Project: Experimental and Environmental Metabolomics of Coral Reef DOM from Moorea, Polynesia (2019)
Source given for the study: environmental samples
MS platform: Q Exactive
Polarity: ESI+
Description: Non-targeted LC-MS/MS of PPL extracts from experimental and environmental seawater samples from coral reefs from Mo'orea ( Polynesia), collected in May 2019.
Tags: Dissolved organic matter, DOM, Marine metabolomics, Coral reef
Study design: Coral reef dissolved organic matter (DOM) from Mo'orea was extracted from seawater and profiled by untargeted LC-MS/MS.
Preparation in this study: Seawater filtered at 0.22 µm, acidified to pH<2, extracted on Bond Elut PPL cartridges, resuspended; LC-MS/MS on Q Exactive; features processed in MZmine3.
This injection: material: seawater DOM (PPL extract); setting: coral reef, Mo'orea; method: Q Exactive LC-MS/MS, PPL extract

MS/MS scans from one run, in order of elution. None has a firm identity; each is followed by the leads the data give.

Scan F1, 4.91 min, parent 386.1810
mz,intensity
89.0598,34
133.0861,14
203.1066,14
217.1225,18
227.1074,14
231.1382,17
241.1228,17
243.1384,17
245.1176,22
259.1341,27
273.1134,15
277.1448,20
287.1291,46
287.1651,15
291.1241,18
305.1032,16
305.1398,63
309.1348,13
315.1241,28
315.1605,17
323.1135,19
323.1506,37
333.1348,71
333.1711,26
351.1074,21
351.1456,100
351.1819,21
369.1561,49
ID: Ion C18H28NO8+, likely [M+NH4]+ of C18H24O8; structure open.

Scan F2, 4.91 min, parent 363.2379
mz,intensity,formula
79.0544,6,C6H7+
81.0701,17,C6H9+
93.0700,9,C7H9+
95.0492,17,C6H7O+
95.0856,8,C7H11+
97.0648,6,C6H9O+
99.0805,12,C6H11O+
107.0855,8,C8H11+
109.0648,41,C7H9O+
119.0856,7,C9H11+
121.0648,9,C8H9O+
121.1012,12,C9H13+
123.0804,35,C8H11O+
125.0961,7,C8H13O+
127.0754,12,C7H11O2+
131.0855,9,C10H11+
135.0804,7,C9H11O+
139.1118,7,C9H15O+
145.1012,8,C11H13+
149.0962,10,C10H13O+
159.1169,8,C12H15+
177.1275,7,C12H17O+
219.1381,10,
221.1537,7,
223.1327,7,
237.1479,20,
273.1851,26,C18H25O2+
291.1956,100,C18H27O3+
ID: Ion C18H35O7+, likely [M+H]+ of C18H34O7; structure open.

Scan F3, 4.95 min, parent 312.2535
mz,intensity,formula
103.0755,16,C5H11O2+
117.0911,7,C6H13O2+
133.1012,4,
138.1278,5,C9H16N+
142.1228,4,
159.1170,4,
161.1174,5,C8H17O3+
168.1384,19,C10H18NO+
186.1490,100,C10H20NO2+
187.1119,4,
203.1069,5,
231.1019,8,
231.1379,6,
248.1303,4,
249.1118,10,
249.1488,4,
259.0969,5,
259.1334,7,
276.2325,52,C18H30NO+
277.1075,13,
277.1438,13,
294.1352,9,
294.1718,4,
294.2430,44,C18H32NO2+
295.1180,19,
295.1547,13,
295.2097,7,
312.2544,22,C18H34NO3+ precursor
ID: Ion C18H34NO3+, likely [M+H]+ of C18H33NO3; structure open.

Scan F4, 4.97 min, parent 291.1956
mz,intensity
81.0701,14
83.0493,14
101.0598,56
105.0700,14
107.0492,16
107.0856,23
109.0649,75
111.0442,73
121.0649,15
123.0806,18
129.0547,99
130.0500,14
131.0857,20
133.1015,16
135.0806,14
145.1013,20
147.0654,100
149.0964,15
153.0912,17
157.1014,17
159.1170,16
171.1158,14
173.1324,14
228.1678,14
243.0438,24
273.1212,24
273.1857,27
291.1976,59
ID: Precursor loses H2O to 273.1857. Small ions: 173.1324 C13H17+, 159.1170 C12H15+, 157.1014 C12H13+, 153.0912 C9H13O2+, 149.0964 C10H13O+, 145.1013 C11H13+, 135.0806 C9H11O+, 133.1015 C10H13+, 131.0857 C10H11+, 123.0806 C8H11O+, 121.0649 C8H9O+, 111.0442 C6H7O2+, 109.0649 C7H9O+, 107.0856 C8H11+, 107.0492 C7H7O+, 105.0700 C8H9+, 101.0598 C5H9O2+, 83.0493 C5H7O+, 81.0701 C6H9+.

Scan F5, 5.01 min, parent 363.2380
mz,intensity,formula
79.0544,6,C6H7+
81.0700,14,C6H9+
93.0699,8,C7H9+
95.0491,15,C6H7O+
95.0855,8,C7H11+
97.1012,6,C7H13+
99.0805,9,C6H11O+
107.0855,8,C8H11+
109.0648,48,C7H9O+
119.0855,6,C9H11+
121.0648,7,C8H9O+
121.1012,10,C9H13+
123.0804,30,C8H11O+
125.0961,8,C8H13O+
127.0754,8,C7H11O2+
131.0855,7,C10H11+
139.1118,5,C9H15O+
145.1011,7,C11H13+
149.0962,13,C10H13O+
159.1169,6,C12H15+
177.1274,6,C12H17O+
219.1381,8,
221.1537,7,
223.1329,6,
237.1478,16,
255.1749,5,
273.1850,23,C18H25O2+
291.1955,100,C18H27O3+
ID: Ion C18H35O7+, likely [M+H]+ of C18H34O7; structure open.

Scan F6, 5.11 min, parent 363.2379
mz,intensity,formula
81.0700,12,C6H9+
93.0699,7,C7H9+
95.0492,10,C6H7O+
95.0855,7,C7H11+
97.1012,6,C7H13+
99.0805,6,C6H11O+
107.0856,6,C8H11+
109.0649,33,C7H9O+
119.0856,5,C9H11+
121.0648,5,C8H9O+
121.1012,8,C9H13+
123.0804,35,C8H11O+
125.0961,8,C8H13O+
127.0754,6,C7H11O2+
131.0856,6,C10H11+
139.1118,5,C9H15O+
145.1013,6,C11H13+
149.0962,16,C10H13O+
159.1169,5,C12H15+
163.1118,5,C11H15O+
217.1589,6,C15H21O+
219.1381,6,
221.1537,8,
223.1329,7,
237.1471,9,
255.1746,7,
273.1850,22,C18H25O2+
291.1956,100,C18H27O3+
ID: Ion C18H35O7+, likely [M+H]+ of C18H34O7; structure open.

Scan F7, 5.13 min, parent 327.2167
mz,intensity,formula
81.0701,14,C6H9+
93.0700,10,C7H9+
95.0492,19,C6H7O+
95.0857,11,C7H11+
99.0805,8,C6H11O+
105.0699,8,C8H9+
107.0492,9,C7H7O+
107.0856,11,C8H11+
109.0649,29,C7H9O+
119.0856,10,C9H11+
121.0648,9,C8H9O+
121.1013,11,C9H13+
123.0805,32,C8H11O+
125.0962,10,C8H13O+
131.0857,11,C10H11+
133.1013,8,C10H13+
145.1013,12,C11H13+
149.0963,28,C10H13O+
159.1171,11,C12H15+
161.0962,9,C11H13O+
163.1119,11,C11H15O+
175.1119,9,C12H15O+
205.1224,11,
219.1382,9,
223.1329,13,C13H19O3+
273.1849,24,C18H25O2+
291.1956,100,C18H27O3+
310.1327,10,
ID: Ion C18H31O5+, likely [M+H]+ of C18H30O5; structure open.

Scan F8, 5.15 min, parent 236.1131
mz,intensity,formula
101.0598,15,C5H9O2+
102.0631,6,
111.0441,12,C6H7O2+
117.0546,3,
129.0546,16,
147.0652,16,C6H11O4+
159.0653,100,C7H11O4+
ID: [M+NH4]+ of C9H14O6; best candidate, uncertain: triacetin, CC(=O)OCC(COC(C)=O)OC(C)=O.
Possible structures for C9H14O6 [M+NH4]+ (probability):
  triacetin, CC(=O)OCC(COC(C)=O)OC(C)=O: 0.67
  1,1-diacetyloxypropan-2-yl acetate, CC(=O)OC(C)C(OC(C)=O)OC(C)=O: 0.04
  not listed: 0.29

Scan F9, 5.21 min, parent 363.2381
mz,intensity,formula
81.0701,15,C6H9+
93.0700,10,C7H9+
95.0492,14,C6H7O+
95.0856,9,C7H11+
101.0598,9,C5H9O2+
107.0856,8,C8H11+
109.0649,35,C7H9O+
111.0441,12,C6H7O2+
119.0856,9,C9H11+
121.0649,7,C8H9O+
121.1013,9,C9H13+
123.0805,36,C8H11O+
125.0962,8,C8H13O+
129.0548,9,
131.0856,7,C10H11+
135.0806,7,C9H11O+
145.1006,8,C11H13+
149.0964,16,C10H13O+
159.1170,8,C12H15+
199.0964,20,C10H15O4+
221.1536,8,
223.1323,7,
237.1471,9,
255.1749,7,
273.1852,23,C18H25O2+
291.1958,100,C18H27O3+
346.1613,7,
363.2335,8,
ID: Ion C18H35O7+, likely [M+H]+ of C18H34O7; structure open.

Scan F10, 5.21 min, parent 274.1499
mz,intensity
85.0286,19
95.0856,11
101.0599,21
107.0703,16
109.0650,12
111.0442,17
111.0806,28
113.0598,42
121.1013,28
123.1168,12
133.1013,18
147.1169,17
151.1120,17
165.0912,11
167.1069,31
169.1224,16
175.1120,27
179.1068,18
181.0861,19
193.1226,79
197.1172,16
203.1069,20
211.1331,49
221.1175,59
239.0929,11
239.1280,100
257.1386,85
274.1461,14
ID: Small ions: 107.0703 C4H11O3+.

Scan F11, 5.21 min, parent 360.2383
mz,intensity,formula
119.0856,34,C9H11+
145.1011,13,C11H13+
147.0805,45,C10H11O+
159.1170,17,C12H15+
165.0912,40,C10H13O2+
169.1011,12,C13H13+
181.1223,14,C11H17O2+
187.1118,30,C13H15O+
191.1067,17,C12H15O2+
193.0860,30,C11H13O3+
203.1432,22,
205.1225,35,
209.1173,25,
211.0964,24,
221.1538,15,
227.1277,16,C12H19O4+
231.1382,24,C15H19O2+
233.1174,62,
249.1487,76,C15H21O3+
251.1280,100,
261.1850,17,C17H25O2+
267.1593,35,C15H23O4+
271.1692,17,C18H23O2+
279.1227,12,
289.1798,55,C18H25O3+
307.1905,49,C18H27O4+
325.1280,16,
325.2012,15,C18H29O5+
ID: Ion C18H34NO6+, likely [M+NH4]+ of C18H30O6; structure open.

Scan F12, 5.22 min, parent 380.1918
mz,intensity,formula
83.0493,8,C5H7O+
101.0598,26,C5H9O2+
111.0441,38,C6H7O2+
129.0547,37,
135.0805,4,
147.0653,26,C6H11O4+
181.0863,3,
199.0966,100,C10H15O4+
217.1072,43,C10H17O5+
229.1228,3,
253.1232,3,
255.1377,3,
271.1328,4,
281.1171,3,
281.1531,4,
291.1954,6,
299.1275,7,
299.1638,8,
316.1567,3,
317.1378,10,
317.1742,3,
327.1217,6,
327.1586,6,
344.1513,4,
345.1568,24,
362.1600,8,
363.1427,17,
363.1810,8,
ID: Tentative composition C16H30NO9+.

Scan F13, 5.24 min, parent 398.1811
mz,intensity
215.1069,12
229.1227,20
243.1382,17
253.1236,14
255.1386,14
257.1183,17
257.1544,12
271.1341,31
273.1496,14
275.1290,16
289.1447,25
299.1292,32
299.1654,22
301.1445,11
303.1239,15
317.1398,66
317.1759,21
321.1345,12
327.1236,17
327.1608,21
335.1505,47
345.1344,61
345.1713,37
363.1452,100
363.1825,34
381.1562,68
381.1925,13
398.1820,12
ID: Ion C19H28NO8+, likely [M+NH4]+ of C19H24O8; structure open.

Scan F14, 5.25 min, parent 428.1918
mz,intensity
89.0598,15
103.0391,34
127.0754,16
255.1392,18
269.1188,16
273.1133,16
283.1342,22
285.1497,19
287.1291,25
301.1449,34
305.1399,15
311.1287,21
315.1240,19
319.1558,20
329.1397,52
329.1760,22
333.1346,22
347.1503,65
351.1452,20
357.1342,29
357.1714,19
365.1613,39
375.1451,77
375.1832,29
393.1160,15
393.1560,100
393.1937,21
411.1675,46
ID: Ion C20H30NO9+, likely [M+NH4]+ of C20H26O9; structure open.

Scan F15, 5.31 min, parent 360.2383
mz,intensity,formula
107.0856,21,C8H11+
119.0855,32,C9H11+
135.0804,18,C9H11O+
147.0804,39,C10H11O+
159.1169,23,C12H15+
161.1326,24,C12H17+
165.0911,41,C10H13O2+
181.1223,17,C11H17O2+
187.1118,30,C13H15O+
191.1066,18,C12H15O2+
193.0860,32,C11H13O3+
203.1432,22,
205.1224,64,
207.1380,49,
209.1172,27,
211.0964,28,
215.1069,18,
227.1277,20,C12H19O4+
231.1380,21,C15H19O2+
233.1173,83,
243.1744,22,C17H23O+
249.1486,87,C15H21O3+
251.1279,100,
261.1851,32,C17H25O2+
267.1591,35,C15H23O4+
271.1693,40,C18H23O2+
289.1796,41,C18H25O3+
307.1903,99,C18H27O4+
ID: Ion C18H34NO6+, likely [M+NH4]+ of C18H30O6; structure open.

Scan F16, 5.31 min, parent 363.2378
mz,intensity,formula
81.0701,16,C6H9+
93.0699,11,C7H9+
95.0492,13,C6H7O+
95.0855,9,C7H11+
99.0441,13,C5H7O2+
107.0856,10,C8H11+
109.0649,40,C7H9O+
111.0441,9,C6H7O2+
119.0856,9,C9H11+
121.1012,9,C9H13+
123.0804,30,C8H11O+
125.0961,8,C8H13O+
127.0754,8,C7H11O2+
131.0855,9,C10H11+
145.0496,51,C6H9O4+
145.1012,9,C11H13+
149.0962,14,C10H13O+
157.1013,7,C12H13+
159.1169,8,C12H15+
199.0964,10,C10H15O4+
217.1062,10,C10H17O5+
221.1534,8,
237.1474,11,
255.1749,7,
273.1850,24,C18H25O2+
291.1956,100,C18H27O3+
346.1609,9,
363.2333,15,
ID: Ion C18H35O7+, likely [M+H]+ of C18H34O7; structure open.

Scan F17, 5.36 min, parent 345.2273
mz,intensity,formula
81.0701,11,C6H9+
93.0700,6,C7H9+
95.0492,9,C6H7O+
95.0856,7,C7H11+
99.0805,7,C6H11O+
107.0492,7,C7H7O+
107.0856,6,C8H11+
109.0649,25,C7H9O+
119.0855,7,C9H11+
121.0649,6,C8H9O+
121.1012,7,C9H13+
123.0805,25,C8H11O+
125.0962,6,C8H13O+
127.0754,6,C7H11O2+
131.0856,6,C10H11+
145.0496,16,C6H9O4+
145.1012,8,C11H13+
149.0963,11,C10H13O+
155.0704,8,C8H11O3+
159.1170,6,C12H15+
163.1119,6,C11H15O+
173.0809,5,C8H13O4+
219.1382,10,
221.1535,6,
223.1327,6,
237.1469,7,
273.1850,26,C18H25O2+
291.1956,100,C18H27O3+
ID: Tentatively delta14-9-PhytoF, CCC(O)C=CC(O)C1CC(O)C(CCCCCCCC(=O)O)O1 or a related isomer (C18H32O6, [M+H]+).
Possible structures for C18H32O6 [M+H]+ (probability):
  delta14-9-PhytoF, CCC(O)C=CC(O)C1CC(O)C(CCCCCCCC(=O)O)O1: 0.08
  FA 18:2+4O, CCC(O)C1CC(O)C(C=CC(O)CCCCCCCC(=O)O)O1: 0.05
  delta14-10-PhytoF, CCC(O)C=CC1OC(C(O)CCCCCCCC(=O)O)CC1O: 0.04
  not listed: 0.83

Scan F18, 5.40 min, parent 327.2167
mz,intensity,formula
81.0701,11,C6H9+
93.0699,9,C7H9+
95.0492,10,C6H7O+
95.0856,9,C7H11+
99.0441,13,C5H7O2+
107.0492,7,C7H7O+
107.0855,8,C8H11+
109.0649,48,C7H9O+
119.0856,8,C9H11+
121.0648,8,C8H9O+
121.1013,7,C9H13+
123.0805,27,C8H11O+
125.0961,8,C8H13O+
131.0856,10,C10H11+
133.1013,7,C10H13+
135.0805,8,C9H11O+
145.0497,35,C6H9O4+
145.1012,9,C11H13+
149.0963,28,C10H13O+
157.1013,7,C12H13+
159.1169,7,C12H15+
161.0962,8,C11H13O+
163.1120,7,C11H15O+
175.1118,7,C12H15O+
217.1587,9,C15H21O+
219.1381,10,
273.1850,25,C18H25O2+
291.1955,100,C18H27O3+
ID: Ion C18H31O5+, likely [M+H]+ of C18H30O5; structure open.

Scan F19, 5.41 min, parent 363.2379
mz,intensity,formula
81.0700,12,C6H9+
93.0699,6,C7H9+
95.0491,17,C6H7O+
95.0855,7,C7H11+
99.0804,5,C6H11O+
107.0491,5,C7H7O+
107.0855,6,C8H11+
109.0648,44,C7H9O+
119.0855,5,C9H11+
121.0648,6,C8H9O+
121.1011,7,C9H13+
123.0804,28,C8H11O+
125.0961,6,C8H13O+
131.0855,7,C10H11+
135.0804,5,C9H11O+
145.0496,9,C6H9O4+
145.1010,6,C11H13+
149.0962,9,C10H13O+
159.1169,6,C12H15+
177.1274,6,C12H17O+
219.1380,8,
221.1537,7,
223.1328,6,
237.1478,16,
255.1749,5,
273.1850,22,C18H25O2+
291.1955,100,C18H27O3+
309.2061,6,C18H29O4+
ID: Ion C18H35O7+, likely [M+H]+ of C18H34O7; structure open.
